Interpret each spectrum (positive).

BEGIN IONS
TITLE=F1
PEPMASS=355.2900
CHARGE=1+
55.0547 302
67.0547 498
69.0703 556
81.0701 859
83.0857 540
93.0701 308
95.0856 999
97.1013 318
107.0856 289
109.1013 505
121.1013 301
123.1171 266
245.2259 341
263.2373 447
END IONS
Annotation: Fragments with one fitting formula: 95.0856 C7H11+, 81.0701 C6H9+, 69.0703 C5H9+. No confident formula. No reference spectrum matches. Observed at 6.0 min.

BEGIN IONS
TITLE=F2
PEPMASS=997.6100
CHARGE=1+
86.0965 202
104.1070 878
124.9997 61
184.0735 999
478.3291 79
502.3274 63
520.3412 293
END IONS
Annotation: Fragments with one fitting formula: 104.1070 C5H14NO+, 86.0965 C5H12N+. Commonly read as 104.1070 (choline), though other structures fit. No confident formula. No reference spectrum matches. Observed at 6.0 min.

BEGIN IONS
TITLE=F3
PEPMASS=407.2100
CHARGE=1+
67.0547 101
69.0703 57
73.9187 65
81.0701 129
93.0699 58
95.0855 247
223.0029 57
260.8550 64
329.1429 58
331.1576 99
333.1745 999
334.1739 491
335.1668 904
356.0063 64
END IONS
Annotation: Fragments with one fitting formula: 95.0855 C7H11+, 81.0701 C6H9+, 67.0547 C5H7+. No confident formula. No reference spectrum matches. Observed at 7.4 min.

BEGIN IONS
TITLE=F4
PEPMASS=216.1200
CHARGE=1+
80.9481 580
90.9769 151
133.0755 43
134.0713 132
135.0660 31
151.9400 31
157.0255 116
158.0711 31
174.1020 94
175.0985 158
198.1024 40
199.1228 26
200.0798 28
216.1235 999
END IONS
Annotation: Fragments with one fitting formula: 134.0713 C7H8N3+, 133.0755 C8H9N2+. No confident formula. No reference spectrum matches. Observed at 11.8 min.

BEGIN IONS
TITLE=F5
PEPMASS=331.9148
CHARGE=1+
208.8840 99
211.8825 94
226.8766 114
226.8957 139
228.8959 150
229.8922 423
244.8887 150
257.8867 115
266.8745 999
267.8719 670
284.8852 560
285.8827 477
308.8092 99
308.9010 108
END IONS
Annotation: Likely inorganic or metal-containing ion. Estimated probability 0.80. Observed at 12.0 min.

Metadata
Source: Mus musculus
Instrument: Q Exactive
Preparation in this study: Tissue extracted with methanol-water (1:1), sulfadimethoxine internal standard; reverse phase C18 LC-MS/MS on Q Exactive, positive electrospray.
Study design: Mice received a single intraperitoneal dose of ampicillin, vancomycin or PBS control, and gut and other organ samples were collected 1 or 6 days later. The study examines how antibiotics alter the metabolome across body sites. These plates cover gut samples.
Sample: material: stomach; method: reverse phase C18, positive ESI, Q Exactive; extract: methanol-water (1:1)
Study: ABX 3D Mouse Plates 1-16
Tags: 3DMouse
Accession: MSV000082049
